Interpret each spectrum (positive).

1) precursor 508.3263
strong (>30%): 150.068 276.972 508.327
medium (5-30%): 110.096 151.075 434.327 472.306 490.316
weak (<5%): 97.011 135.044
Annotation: Ion formula probably C28H46NO7+. (p = 0.59). RT 378 s.
Annotated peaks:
110.096 = C7H12N+
135.044 = C8H7O2+
150.068 = C9H10O2+•
151.075 = C9H11O2+
434.327 = C26H44NO4+
472.306 = C28H42NO5+
490.316 = C28H44NO6+
508.327 = precursor

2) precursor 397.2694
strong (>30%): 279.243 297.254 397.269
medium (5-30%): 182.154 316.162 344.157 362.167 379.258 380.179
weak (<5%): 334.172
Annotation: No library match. Tentative formulas, best first: C21H37N2O5+ (score 0.89, explains 46%). If right, neutral C21H36N2O5, [M+H]+. Assuming C21H37N2O5+: peaks explained: 379.258 C21H35N2O4+, 297.254 C17H33N2O2+, 279.243 C17H31N2O+, 182.154 C11H20NO+. Precursor loses H2O to 379.258. RT 369 s.

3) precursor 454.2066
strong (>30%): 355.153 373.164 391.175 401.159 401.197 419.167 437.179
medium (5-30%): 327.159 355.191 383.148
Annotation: C22H32NO9+; most likely C22H28O9 as [M+NH4]+. No structure assigned. (p = 0.97). RT 364 s.
Annotated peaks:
327.159 = C20H23O4+
355.153 = C21H23O5+
373.164 = C21H25O6+
383.148 = C22H23O6+
391.175 = C21H27O7+
401.159 = C22H25O7+
437.179 = C22H29O9+

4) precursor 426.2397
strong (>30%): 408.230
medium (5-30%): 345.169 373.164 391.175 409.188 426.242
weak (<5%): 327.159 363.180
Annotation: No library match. Tentative formulas, best first: C22H37NO5P+ (score 0.87, explains 69%). If right, neutral C22H36NO5P, [M+H]+. Precursor loses H2O to 408.230. RT 383 s.

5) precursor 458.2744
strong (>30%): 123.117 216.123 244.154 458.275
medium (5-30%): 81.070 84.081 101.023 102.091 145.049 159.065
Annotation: Tentatively CCCOC(=O)CCC(=O)OC1CC(C)(C)N(CCOC(=O)CCC(=O)OC)C(C)(C)C1 (C23H39NO8, [M+H]+). (p = 0.62). RT 380 s.
Candidates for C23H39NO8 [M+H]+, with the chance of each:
CCCOC(=O)CCC(=O)OC1CC(C)(C)N(CCOC(=O)CCC(=O)OC)C(C)(C)C1 (0.62)
other (0.38)
Annotated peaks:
81.070 = C6H9+
84.081 = C5H10N+
101.023 = C4H5O3+
102.091 = C5H12NO+
123.117 = C9H15+
145.049 = C6H9O4+
159.065 = C7H11O4+
216.123 = C10H18NO4+
244.154 = C12H22NO4+
458.275 = precursor

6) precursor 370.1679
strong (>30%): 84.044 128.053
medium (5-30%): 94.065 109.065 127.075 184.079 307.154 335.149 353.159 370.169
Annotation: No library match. Tentative formulas, best first: C18H28NO5S+ (score 0.47, explains 77%). Small ions: 127.075 C7H11O2+, 109.065 C7H9O+, 94.065 C6H8N+, 84.044 C4H6NO+. Often a marker: 84.044 (glutamate or glutamine fragment); isomers are possible. RT 377 s.

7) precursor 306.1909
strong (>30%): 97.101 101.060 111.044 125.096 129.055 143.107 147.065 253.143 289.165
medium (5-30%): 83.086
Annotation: Tentatively Mono(2-ethyl-5-carboxypentyl) adipate, CCC(CCCC(=O)O)COC(=O)CCCCC(=O)O or a related isomer (C14H24O6, [M+NH4]+). (p = 0.51). RT 425 s.
Candidates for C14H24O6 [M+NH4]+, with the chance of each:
Mono(2-ethyl-5-carboxypentyl) adipate, CCC(CCCC(=O)O)COC(=O)CCCCC(=O)O (0.11)
2-hydroxy-2-(4-hydroxyheptyl)-1,3-dioxonane-4,9-dione, CCCC(O)CCCC1(O)OC(=O)CCCCC(=O)O1 (0.04)
other (0.85)
Annotated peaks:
83.086 = C6H11+
97.101 = C7H13+
101.060 = C5H9O2+
111.044 = C6H7O2+
125.096 = C8H13O+
129.055 = C6H9O3+
143.107 = C8H15O2+
147.065 = C6H11O4+
253.143 = C14H21O4+
289.165 = C14H25O6+

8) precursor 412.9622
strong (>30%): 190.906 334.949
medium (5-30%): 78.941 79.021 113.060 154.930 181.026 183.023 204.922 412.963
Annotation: Likely inorganic or metal-containing ion. (p = 0.80). RT 413 s.

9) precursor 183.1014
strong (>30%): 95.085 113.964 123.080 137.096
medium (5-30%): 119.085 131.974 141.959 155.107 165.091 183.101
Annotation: Ion formula probably C10H15O3+. (p = 0.87). RT 390 s.
Annotated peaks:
95.085 = C7H11+
119.085 = C9H11+
137.096 = C9H13O+
155.107 = C9H15O2+
165.091 = C10H13O2+
183.101 = precursor

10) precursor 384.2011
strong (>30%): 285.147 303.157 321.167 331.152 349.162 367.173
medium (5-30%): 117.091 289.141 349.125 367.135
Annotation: Composition C19H30NO7+; not identified further. A better scan would help confirm this. RT 382 s.

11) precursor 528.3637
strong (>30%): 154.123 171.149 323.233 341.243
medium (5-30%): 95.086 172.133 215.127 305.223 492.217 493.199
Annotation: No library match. Tentative formulas, best first: C27H50N3O7+ (score 0.13, explains 87%). Small ions: 172.133 C9H18NO2+, 171.149 C9H19N2O+, 154.123 C9H16NO+, 95.086 C7H11+. RT 402 s.

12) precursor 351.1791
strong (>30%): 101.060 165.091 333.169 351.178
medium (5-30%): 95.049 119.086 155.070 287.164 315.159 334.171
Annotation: C19H27O6+; most likely C19H26O6 as [M+H]+. No structure assigned. (p = 0.75). RT 424 s.
Annotated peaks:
95.049 = C6H7O+
101.060 = C5H9O2+
119.086 = C9H11+
155.070 = C8H11O3+
165.091 = C10H13O2+
287.164 = C18H23O3+
315.159 = C19H23O4+
333.169 = C19H25O5+
351.178 = precursor

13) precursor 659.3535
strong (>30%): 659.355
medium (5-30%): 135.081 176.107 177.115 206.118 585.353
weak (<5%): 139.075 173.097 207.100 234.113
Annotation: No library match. Formula: undetermined. Precursor loses C2H2O3 to 585.353. Small ions: 139.075 C8H11O2+, 135.081 C9H11O+. RT 368 s.

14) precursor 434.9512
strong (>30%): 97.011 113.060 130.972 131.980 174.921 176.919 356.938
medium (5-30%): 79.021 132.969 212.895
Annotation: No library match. Formula: undetermined. Small ions: 113.060 C6H9O2+. RT 407 s.

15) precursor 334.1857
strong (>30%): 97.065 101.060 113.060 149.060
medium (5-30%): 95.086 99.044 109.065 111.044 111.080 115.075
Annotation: C15H28NO7+; most likely C15H24O7 as [M+NH4]+. No structure assigned. (p = 0.88). RT 428 s.
Candidates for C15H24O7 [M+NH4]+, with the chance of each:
CC1(C)OCC(C2OC(C)(C)OC2C2OC(C)(C)OC2=O)O1 (0.11)
other (0.89)
Annotated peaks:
95.086 = C7H11+
97.065 = C6H9O+
99.044 = C5H7O2+
101.060 = C5H9O2+
109.065 = C7H9O+
111.044 = C6H7O2+
111.080 = C7H11O+
113.060 = C6H9O2+
115.075 = C6H11O2+
149.060 = C9H9O2+

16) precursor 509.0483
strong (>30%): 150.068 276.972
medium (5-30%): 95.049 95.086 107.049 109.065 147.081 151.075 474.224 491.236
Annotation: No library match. Formula: undetermined. Small ions: 151.075 C9H11O2+, 109.065 C7H9O+, 107.049 C7H7O+, 95.086 C7H11+, 95.049 C6H7O+. RT 380 s.

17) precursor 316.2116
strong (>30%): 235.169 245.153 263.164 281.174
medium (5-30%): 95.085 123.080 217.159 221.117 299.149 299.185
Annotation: C16H30NO5+; most likely C16H26O5 as [M+NH4]+. No structure assigned. A better scan would help confirm this. (p = 0.84). RT 422 s.
Annotated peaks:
95.085 = C7H11+
217.159 = C15H21O+
221.117 = C13H17O3+
235.169 = C15H23O2+
245.153 = C16H21O2+
263.164 = C16H23O3+
281.174 = C16H25O4+
299.185 = C16H27O5+

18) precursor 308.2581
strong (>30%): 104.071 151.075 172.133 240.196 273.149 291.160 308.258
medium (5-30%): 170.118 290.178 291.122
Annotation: Ion formula probably C19H34NO2+. (p = 0.79). RT 425 s.
Annotated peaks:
104.071 = C4H10NO2+
151.075 = C9H11O2+
170.118 = C9H16NO2+
172.133 = C9H18NO2+
240.196 = C14H26NO2+
308.258 = precursor

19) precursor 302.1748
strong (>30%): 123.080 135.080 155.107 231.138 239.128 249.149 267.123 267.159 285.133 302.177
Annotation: Ion formula probably C18H24NO3+. (p = 0.86). RT 358 s.
Annotated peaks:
135.080 = C9H11O+
155.107 = C9H15O2+
231.138 = C15H19O2+
249.149 = C15H21O3+
302.177 = precursor

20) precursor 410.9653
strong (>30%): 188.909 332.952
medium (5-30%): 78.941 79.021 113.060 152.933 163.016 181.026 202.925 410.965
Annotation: Likely inorganic or metal-containing ion. (p = 0.80). RT 413 s.

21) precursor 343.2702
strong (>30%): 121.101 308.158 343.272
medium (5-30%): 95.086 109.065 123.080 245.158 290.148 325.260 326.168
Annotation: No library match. Formula: undetermined. Precursor loses H2O to 325.260. Small ions: 109.065 C7H9O+, 95.086 C7H11+. RT 388 s.

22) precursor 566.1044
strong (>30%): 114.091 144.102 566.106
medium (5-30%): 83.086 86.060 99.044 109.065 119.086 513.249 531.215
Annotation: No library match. Formula: undetermined. Small ions: 144.102 C7H14NO2+, 114.091 C6H12NO+, 109.065 C7H9O+, 99.044 C5H7O2+, 86.060 C4H8NO+, 83.086 C6H11+. RT 386 s.

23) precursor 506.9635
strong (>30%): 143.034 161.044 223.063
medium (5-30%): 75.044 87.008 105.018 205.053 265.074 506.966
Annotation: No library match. Formula: undetermined. Small ions: 161.044 C6H9O5+, 143.034 C6H7O4+, 105.018 C3H5O4+, 87.008 C3H3O3+, 75.044 C3H7O2+. RT 424 s.

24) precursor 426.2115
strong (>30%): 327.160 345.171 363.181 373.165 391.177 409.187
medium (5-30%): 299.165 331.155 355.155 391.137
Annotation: C21H32NO8+; most likely C21H28O8 as [M+NH4]+. No structure assigned. (p = 0.97). RT 367 s.
Annotated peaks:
299.165 = C19H23O3+
327.160 = C20H23O4+
355.155 = C21H23O5+
373.165 = C21H25O6+

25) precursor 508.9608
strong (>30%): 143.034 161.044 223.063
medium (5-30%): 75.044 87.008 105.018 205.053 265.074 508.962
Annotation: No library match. Formula: undetermined. Small ions: 161.044 C6H9O5+, 143.034 C6H7O4+, 105.018 C3H5O4+, 87.008 C3H3O3+, 75.044 C3H7O2+. RT 424 s.

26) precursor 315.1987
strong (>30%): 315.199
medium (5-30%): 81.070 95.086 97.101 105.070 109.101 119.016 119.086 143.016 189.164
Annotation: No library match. Tentative formulas, best first: C17H31O3S+ (score 0.40, explains 96%). Small ions: 109.101 C8H13+, 105.070 C8H9+, 97.101 C7H13+, 95.086 C7H11+, 81.070 C6H9+. RT 369 s.

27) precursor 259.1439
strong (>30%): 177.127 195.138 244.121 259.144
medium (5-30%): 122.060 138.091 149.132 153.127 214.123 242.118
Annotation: C15H19N2O2+; most likely C15H18N2O2 as [M+H]+. No structure assigned. (p = 0.83). RT 354 s.
Annotated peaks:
122.060 = C7H8NO+
138.091 = C8H12NO+
149.132 = C11H17+
177.127 = C12H17O+
214.123 = C14H16NO+
242.118 = C15H16NO2+
244.121 = C14H16N2O2+•
259.144 = precursor

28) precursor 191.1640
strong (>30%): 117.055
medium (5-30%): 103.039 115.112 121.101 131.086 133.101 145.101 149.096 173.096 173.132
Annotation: Composition C10H23O3+; not identified further. A better scan would help confirm this. Much of the strong signal is not assigned to this ion. RT 413 s.

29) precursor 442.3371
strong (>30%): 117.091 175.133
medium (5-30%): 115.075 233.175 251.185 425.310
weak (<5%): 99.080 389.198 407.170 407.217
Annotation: [M+NH4]+ of C21H44O8, probably PPG (7), CC(O)COC(C)COC(C)COC(C)COC(C)COC(C)COC(C)CO. (p = 0.74). RT 420 s.
Candidates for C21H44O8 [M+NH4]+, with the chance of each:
PPG (7), CC(O)COC(C)COC(C)COC(C)COC(C)COC(C)COC(C)CO (0.74)
CC(O)COCC(C)OCC(C)OCC(C)OCC(C)OCC(C)OCC(C)O (0.04)
other (0.22)
Annotated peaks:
99.080 = C6H11O+
115.075 = C6H11O2+
117.091 = C6H13O2+
175.133 = C9H19O3+
233.175 = C12H25O4+
251.185 = C12H27O5+
425.310 = C21H45O8+

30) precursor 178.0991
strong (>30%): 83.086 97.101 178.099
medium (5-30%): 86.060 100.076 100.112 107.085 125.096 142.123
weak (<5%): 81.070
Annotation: Tentatively 8-chlorooctanamide, NC(=O)CCCCCCCCl (C8H16ClNO, [M+H]+). (p = 0.64). RT 396 s.
Candidates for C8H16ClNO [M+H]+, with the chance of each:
8-chlorooctanamide, NC(=O)CCCCCCCCl (0.64)
other (0.36)
Annotated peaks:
81.070 = C6H9+
83.086 = C6H11+
86.060 = C4H8NO+
97.101 = C7H13+
100.076 = C5H10NO+
100.112 = C6H14N+
142.123 = C8H16NO+
178.099 = precursor

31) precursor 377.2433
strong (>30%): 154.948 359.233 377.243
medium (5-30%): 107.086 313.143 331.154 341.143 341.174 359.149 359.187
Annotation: Ion formula probably C21H33N2O4+. (p = 0.78). RT 385 s.
Annotated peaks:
107.086 = C8H11+
359.233 = C21H31N2O3+
377.243 = precursor

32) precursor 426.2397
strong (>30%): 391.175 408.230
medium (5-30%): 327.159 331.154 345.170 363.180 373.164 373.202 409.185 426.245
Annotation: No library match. Formula: undetermined. Precursor loses H2O to 408.230. RT 407 s.

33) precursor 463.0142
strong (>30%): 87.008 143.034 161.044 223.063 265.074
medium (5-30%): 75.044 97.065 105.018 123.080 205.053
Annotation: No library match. Tentative formulas, best first: C11H17N2O14P2+ (score 0.60, explains 86%). If right, neutral C11H16N2O14P2, [M+H]+. Assuming C11H17N2O14P2+: fragment formulas: 161.044 C6H9O5+, 143.034 C6H7O4+, 105.018 C3H5O4+, 97.065 C6H9O+, 87.008 C3H3O3+, 75.044 C3H7O2+. RT 410 s.

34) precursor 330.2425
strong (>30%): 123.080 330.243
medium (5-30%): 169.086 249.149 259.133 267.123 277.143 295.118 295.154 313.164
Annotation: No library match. Formula: undetermined. RT 354 s.

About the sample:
Source given for the study: environmental samples
Acquired on: Q Exactive
Study design: An inter-laboratory comparison of LC-MS/MS analysis of a surface dissolved organic matter (DOM) sample from a pier seawater collection, extracted by solid phase extraction. The runs compare different sample amounts or elution preparations of the same DOM extract.
Sample: extract: solid phase extraction (PPL); material: surface seawater dissolved organic matter; setting: pier surface seawater
Title: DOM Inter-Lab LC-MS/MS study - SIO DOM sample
